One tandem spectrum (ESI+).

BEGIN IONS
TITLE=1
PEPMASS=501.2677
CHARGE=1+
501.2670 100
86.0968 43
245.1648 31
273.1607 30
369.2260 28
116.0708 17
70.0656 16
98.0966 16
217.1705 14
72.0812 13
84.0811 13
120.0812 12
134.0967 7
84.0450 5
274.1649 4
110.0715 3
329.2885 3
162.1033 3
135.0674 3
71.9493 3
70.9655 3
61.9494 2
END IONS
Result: Mass differences fit C5H8O4 to 369.2260. Fragments with one fitting formula: 134.0967 C9H12N+, 120.0812 C8H10N+, 116.0708 C5H10NO2+, 110.0715 C5H8N3+, 98.0966 C6H12N+, 86.0968 C5H12N+, 84.0811 C5H10N+, 84.0450 C4H6NO+, 72.0812 C4H10N+, 70.0656 C4H8N+. Often a marker: 120.0812 (phenylalanine immonium), 86.0968 (leucine or isoleucine immonium), 84.0811 (lysine or pipecolate immonium); isomers are possible. No formula scored well. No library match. Retention 237 s.

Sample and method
Sample origin: Mus musculus
Mass spectrometer: Q Exactive
Study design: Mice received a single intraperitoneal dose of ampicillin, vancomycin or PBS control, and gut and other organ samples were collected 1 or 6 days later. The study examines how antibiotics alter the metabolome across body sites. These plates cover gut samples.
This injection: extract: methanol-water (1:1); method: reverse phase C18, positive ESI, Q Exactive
Project: ABX 3D Mouse Plates 1-16
Tags: 3DMouse
